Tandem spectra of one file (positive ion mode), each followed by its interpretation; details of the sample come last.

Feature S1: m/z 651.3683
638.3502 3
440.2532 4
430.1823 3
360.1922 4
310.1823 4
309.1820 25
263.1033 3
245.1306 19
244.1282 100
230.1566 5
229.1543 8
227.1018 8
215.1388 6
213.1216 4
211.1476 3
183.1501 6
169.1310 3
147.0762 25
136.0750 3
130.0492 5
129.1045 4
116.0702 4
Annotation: Likely formula C31H50N6O9 ([M+H]+, ion C31H51N6O9+). It comes off at 4.5 min.
Peaks:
- 116.0702 C5H10NO2+
- 130.0492 C5H8NO3+
- 147.0762 C5H11N2O3+
- 183.1501 C10H19N2O+
- 215.1388 C10H19N2O3+
- 229.1543 C11H21N2O3+
- 230.1566 C15H20NO+
- 310.1823 C20H24NO2+

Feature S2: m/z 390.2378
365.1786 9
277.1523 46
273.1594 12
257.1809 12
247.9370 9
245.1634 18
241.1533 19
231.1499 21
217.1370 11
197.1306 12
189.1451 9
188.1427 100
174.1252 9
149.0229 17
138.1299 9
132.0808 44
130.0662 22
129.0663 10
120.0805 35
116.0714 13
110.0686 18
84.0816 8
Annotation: Best ion formula, uncertain: C21H32N3O4+. A better scan would help confirm this. It comes off at 4.5 min.
Peaks:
- 84.0816 C5H10N+
- 116.0714 C5H10NO2+
- 120.0805 C8H10N+
- 129.0663 C5H9N2O2+
- 130.0662 C9H8N+
- 132.0808 C9H10N+
- 149.0229 C8H5O3+
- 188.1427 C13H18N+
- 231.1499 C14H19N2O+
- 241.1533 C12H21N2O3+
- 245.1634 C15H21N2O+
- 273.1594 C16H21N2O2+
- 277.1523 C15H21N2O3+

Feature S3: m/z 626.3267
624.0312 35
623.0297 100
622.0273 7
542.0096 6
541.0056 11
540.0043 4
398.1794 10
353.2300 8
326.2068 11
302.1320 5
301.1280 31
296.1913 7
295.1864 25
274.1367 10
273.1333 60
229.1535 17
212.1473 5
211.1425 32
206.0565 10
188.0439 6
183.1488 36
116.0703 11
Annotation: Likely formula C31H43N7O7 ([M+H]+, ion C31H44N7O7+). It comes off at 4.7 min.
Peaks:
- 116.0703 C5H10NO2+
- 183.1488 C10H19N2O+
- 206.0565 C9H8N3O3+
- 229.1535 C11H21N2O3+

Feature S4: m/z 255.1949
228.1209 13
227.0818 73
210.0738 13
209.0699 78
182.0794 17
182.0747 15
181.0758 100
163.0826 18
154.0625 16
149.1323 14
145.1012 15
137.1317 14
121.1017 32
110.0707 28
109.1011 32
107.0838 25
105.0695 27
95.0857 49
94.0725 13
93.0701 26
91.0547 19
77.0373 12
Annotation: Best ion formula, uncertain: C15H27O3+. Some main peaks are unassigned, so the spectrum may be mixed. It comes off at 4.7 min.

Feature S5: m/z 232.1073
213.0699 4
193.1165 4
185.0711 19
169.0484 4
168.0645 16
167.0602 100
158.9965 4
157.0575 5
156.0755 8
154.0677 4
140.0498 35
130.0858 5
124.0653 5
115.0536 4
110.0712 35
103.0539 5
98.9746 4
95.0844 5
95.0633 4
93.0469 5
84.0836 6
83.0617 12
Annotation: Formula candidates: C12H14N3O2+, score 0.85. The first would be C12H13N3O2 as [M+H]+. Under C12H14N3O2+: fragment formulas: 185.0711 C11H9N2O+, 167.0602 C11H7N2+, 156.0755 C6H10N3O2+, 140.0498 C10H6N+, 115.0536 C9H7+, 110.0712 C5H8N3+, 103.0539 C8H7+, 95.0844 C7H11+, 83.0617 C4H7N2+. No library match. It comes off at 4.6 min.

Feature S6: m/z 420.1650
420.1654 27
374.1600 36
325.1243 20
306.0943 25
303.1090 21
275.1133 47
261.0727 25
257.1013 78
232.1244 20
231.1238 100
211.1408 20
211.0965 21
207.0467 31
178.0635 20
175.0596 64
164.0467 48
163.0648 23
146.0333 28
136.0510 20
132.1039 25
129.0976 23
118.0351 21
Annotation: Likely formula C22H21N5O4 ([M+H]+, ion C22H22N5O4+). A better scan would help confirm this. It comes off at 4.9 min.
Peaks:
- 132.1039 C6H14NO2+
- 136.0510 C6H6N3O+
- 146.0333 C7H4N3O+
- 164.0467 C7H6N3O2+
- 178.0635 C13H8N+
- 231.1238 C12H15N4O+
- 257.1013 C13H13N4O2+
- 275.1133 C13H15N4O3+
- 303.1090 C14H15N4O4+
- 374.1600 C21H20N5O2+
- 420.1654 C22H22N5O4+ (precursor)

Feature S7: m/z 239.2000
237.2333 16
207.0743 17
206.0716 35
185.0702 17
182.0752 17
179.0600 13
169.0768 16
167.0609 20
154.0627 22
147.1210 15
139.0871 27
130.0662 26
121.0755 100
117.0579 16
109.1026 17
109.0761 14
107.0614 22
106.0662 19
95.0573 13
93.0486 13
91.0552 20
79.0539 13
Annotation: Small ions: 109.1026 C8H13+. Formula: undetermined. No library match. It comes off at 4.7 min.

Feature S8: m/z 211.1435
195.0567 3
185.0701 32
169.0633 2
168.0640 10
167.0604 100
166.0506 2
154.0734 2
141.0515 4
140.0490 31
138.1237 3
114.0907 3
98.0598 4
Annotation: Composition C11H19N2O2+; not identified further. Some main peaks are unassigned, so the spectrum may be mixed. It comes off at 4.5 min.

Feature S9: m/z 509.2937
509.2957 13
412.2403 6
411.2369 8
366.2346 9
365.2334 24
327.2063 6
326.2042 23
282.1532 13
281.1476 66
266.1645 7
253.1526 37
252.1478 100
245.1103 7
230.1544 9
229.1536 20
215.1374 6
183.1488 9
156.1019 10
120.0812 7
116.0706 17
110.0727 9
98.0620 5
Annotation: Best ion formula, uncertain: C25H41N4O7+. It comes off at 4.6 min.
Peaks:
- 98.0620 C5H8NO+
- 116.0706 C5H10NO2+
- 120.0812 C8H10N+
- 156.1019 C8H14NO2+
- 183.1488 C10H19N2O+
- 215.1374 C10H19N2O3+
- 229.1536 C11H21N2O3+
- 252.1478 C16H18N3+
- 266.1645 C17H20N3+
- 412.2403 C20H34N3O6+
- 509.2957 C25H41N4O7+ (precursor)

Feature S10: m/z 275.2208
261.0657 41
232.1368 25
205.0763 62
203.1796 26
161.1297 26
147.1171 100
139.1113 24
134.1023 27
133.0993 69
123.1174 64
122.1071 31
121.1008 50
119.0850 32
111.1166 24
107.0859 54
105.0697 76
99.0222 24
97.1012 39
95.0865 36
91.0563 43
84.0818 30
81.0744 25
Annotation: Small ions: 111.1166 C8H15+, 97.1012 C7H13+, 84.0818 C5H10N+. Formula: undetermined. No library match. It comes off at 4.7 min.

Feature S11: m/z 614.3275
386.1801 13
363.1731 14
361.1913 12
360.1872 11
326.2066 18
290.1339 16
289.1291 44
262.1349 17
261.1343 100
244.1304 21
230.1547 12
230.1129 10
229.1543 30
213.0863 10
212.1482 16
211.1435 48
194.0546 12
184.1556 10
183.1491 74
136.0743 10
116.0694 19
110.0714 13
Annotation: Best ion formula, uncertain: C30H44N7O7+. It comes off at 4.5 min.
Peaks:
- 110.0714 C5H8N3+
- 183.1491 C10H19N2O+
- 184.1556 C8H18N5+
- 211.1435 C11H19N2O2+
- 229.1543 C11H21N2O3+
- 360.1872 C14H26N5O6+

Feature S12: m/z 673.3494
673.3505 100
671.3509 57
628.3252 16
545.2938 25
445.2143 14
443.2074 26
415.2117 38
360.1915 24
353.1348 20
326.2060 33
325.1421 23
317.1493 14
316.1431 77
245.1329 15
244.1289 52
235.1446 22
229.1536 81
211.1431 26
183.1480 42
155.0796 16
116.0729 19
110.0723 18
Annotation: Likely formula C31H50N6O9 ([M+Na]+, ion C31H50N6NaO9+). Another ion of the same compound would help confirm this. It comes off at 4.5 min.
Peaks:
- 110.0723 C5H8N3+
- 155.0796 C5H12N2NaO2+
- 673.3505 C31H50N6NaO9+ (precursor)

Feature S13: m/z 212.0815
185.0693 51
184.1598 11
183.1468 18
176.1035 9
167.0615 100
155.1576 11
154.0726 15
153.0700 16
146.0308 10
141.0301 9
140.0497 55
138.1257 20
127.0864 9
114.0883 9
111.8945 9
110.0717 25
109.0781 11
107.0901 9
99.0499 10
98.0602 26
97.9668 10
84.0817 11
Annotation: Best ion formula, uncertain: C12H10N3O+. It comes off at 4.5 min.
Peaks:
- 140.0497 C10H6N+
- 167.0615 C11H7N2+
- 185.0693 C11H9N2O+
Chance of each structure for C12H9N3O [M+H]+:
- 9H-pyrido[3,4-b]indole-3-carboxamide, NC(=O)c1cc2c(cn1)[nH]c1ccccc12: 0.18
- 9H-Pyrido[3,4-b]indole-1-carboxamide, NC(=O)c1nccc2c1[nH]c1ccccc12: 0.04
- none of these: 0.78

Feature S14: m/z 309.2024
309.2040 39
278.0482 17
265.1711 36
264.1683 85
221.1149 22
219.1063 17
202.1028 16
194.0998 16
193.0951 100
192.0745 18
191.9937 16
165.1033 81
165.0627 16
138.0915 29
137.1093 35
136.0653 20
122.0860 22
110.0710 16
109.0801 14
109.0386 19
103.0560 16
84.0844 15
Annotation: Small ions: 137.1093 C8H13N2+. Formula candidates: C13H29N2O6+, score 0.17. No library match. It comes off at 5.0 min.

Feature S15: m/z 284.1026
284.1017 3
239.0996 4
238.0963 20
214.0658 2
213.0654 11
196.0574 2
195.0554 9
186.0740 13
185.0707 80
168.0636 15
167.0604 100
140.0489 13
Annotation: [M+H]+ of C15H13N3O3; best candidate, uncertain: 2-(9H-pyrido[3,4-b]indole-3-carbonylamino)propanoic acid, CC(NC(=O)c1cc2c(cn1)[nH]c1ccccc12)C(=O)O. It comes off at 4.9 min.
Peaks:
- 140.0489 C10H6N+
- 167.0604 C11H7N2+
- 185.0707 C11H9N2O+
- 195.0554 C12H7N2O+
- 213.0654 C12H9N2O2+
- 238.0963 C14H12N3O+
- 284.1017 C15H14N3O3+ (precursor)
Chance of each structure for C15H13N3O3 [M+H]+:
- 2-(9H-pyrido[3,4-b]indole-3-carbonylamino)propanoic acid, CC(NC(=O)c1cc2c(cn1)[nH]c1ccccc12)C(=O)O: 0.51
- CC(NC(=O)c1nccc2c1[nH]c1ccccc12)C(=O)O (in silico): 0.08
- none of these: 0.41

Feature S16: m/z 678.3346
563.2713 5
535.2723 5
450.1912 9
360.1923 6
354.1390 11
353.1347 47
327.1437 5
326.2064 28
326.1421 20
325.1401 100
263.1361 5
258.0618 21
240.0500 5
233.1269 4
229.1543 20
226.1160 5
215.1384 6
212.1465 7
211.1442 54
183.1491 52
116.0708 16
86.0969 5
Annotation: Small ions: 116.0708 C5H10NO2+, 86.0969 C5H12N+. Formula: undetermined. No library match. It comes off at 4.5 min.

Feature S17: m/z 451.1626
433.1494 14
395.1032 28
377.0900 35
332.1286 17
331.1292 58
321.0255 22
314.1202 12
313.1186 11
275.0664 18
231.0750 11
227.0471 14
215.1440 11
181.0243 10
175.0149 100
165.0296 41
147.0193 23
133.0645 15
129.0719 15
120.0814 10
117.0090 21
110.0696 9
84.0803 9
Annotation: Best ion formula, uncertain: C19H33O8P2+. It comes off at 5.0 min.
Peaks:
- 133.0645 C9H9O+
- 147.0193 C5H8O3P+
- 165.0296 C5H10O4P+
- 175.0149 C6H8O4P+
- 181.0243 C5H10O5P+
- 215.1440 C15H19O+
- 313.1186 C15H22O5P+
- 321.0255 C11H15O7P2+
- 377.0900 C15H23O7P2+
- 395.1032 C15H25O8P2+
- 433.1494 C19H31O7P2+

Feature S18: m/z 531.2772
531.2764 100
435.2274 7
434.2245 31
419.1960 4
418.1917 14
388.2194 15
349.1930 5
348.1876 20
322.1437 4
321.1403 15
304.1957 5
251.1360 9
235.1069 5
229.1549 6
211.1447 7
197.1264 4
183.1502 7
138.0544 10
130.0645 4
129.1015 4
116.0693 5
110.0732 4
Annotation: Likely formula C25H40N4O7 ([M+Na]+, ion C25H40N4NaO7+). Likely class: Polypeptides. Another ion of the same compound would help confirm this. It comes off at 4.6 min.
Peaks:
- 129.1015 C6H13N2O+
- 183.1502 C10H19N2O+
- 348.1876 C16H27N3NaO4+
- 418.1917 C19H29N3NaO6+
- 531.2764 C25H40N4NaO7+ (precursor)

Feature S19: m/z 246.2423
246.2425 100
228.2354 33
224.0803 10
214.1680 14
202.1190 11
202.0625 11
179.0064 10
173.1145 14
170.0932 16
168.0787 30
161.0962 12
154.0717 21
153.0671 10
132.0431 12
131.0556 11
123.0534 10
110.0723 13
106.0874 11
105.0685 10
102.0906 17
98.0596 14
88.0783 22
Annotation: Best ion formula, uncertain: C14H32NO2+. A better scan would help confirm this. It comes off at 4.6 min.

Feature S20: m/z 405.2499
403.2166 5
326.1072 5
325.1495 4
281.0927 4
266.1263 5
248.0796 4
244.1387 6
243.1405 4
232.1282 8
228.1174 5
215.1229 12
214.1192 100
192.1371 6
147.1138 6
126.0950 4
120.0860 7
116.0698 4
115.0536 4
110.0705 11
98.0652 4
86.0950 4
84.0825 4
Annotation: Best ion formula, uncertain: C24H34N2NaO2+. Another ion of the same compound would help confirm this. It comes off at 4.8 min.
Peaks:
- 86.0950 C5H12N+
- 116.0698 C5H10NO2+
- 214.1192 C12H17NNaO+
- 232.1282 C12H19NNaO2+

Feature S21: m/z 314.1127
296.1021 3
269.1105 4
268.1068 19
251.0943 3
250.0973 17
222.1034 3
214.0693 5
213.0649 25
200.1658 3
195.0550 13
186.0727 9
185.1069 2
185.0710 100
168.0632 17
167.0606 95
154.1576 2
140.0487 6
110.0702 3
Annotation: [M+H]+ of C16H15N3O4; best candidate, uncertain: CC(O)C(NC(=O)c1cc2c(cn1)[nH]c1ccccc12)C(=O)O. It comes off at 4.6 min.
Peaks:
- 140.0487 C10H6N+
- 167.0606 C11H7N2+
- 185.0710 C11H9N2O+
- 195.0550 C12H7N2O+
- 213.0649 C12H9N2O2+
- 250.0973 C15H12N3O+
- 268.1068 C15H14N3O2+
Chance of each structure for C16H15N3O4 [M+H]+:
- CC(O)C(NC(=O)c1cc2c(cn1)[nH]c1ccccc12)C(=O)O: 0.61
- CC(O)C(NC(=O)c1nccc2c1[nH]c1ccccc12)C(=O)O (in silico): 0.04
- none of these: 0.35

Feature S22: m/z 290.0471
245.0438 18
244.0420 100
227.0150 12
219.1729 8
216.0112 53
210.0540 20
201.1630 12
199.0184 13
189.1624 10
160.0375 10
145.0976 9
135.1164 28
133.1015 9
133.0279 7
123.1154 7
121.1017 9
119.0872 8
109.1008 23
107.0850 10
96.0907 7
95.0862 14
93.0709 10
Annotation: Likely formula C14H11NO4S ([M+H]+, ion C14H12NO4S+). A better scan would help confirm this. It comes off at 4.7 min.
Peaks:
- 133.0279 C8H5O2+
- 160.0375 C9H6NO2+
- 210.0540 C13H8NO2+
- 216.0112 C11H6NO2S+
- 227.0150 C13H7O2S+
- 244.0420 C13H10NO2S+
Chance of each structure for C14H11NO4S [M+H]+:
- O=C1C2=C(SCCC(C(=O)O)N2)C(=O)c2ccccc21 (in silico): 0.18
- none of these: 0.82

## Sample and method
Source given for the study: environmental samples
Instrument: maXis
Study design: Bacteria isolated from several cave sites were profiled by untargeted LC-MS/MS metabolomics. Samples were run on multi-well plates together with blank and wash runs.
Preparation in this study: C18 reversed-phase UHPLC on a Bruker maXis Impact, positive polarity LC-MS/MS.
Setting: cave
Material: bacterial isolate
Data set: Cave Bacteria Metabolic Profiling
Accession: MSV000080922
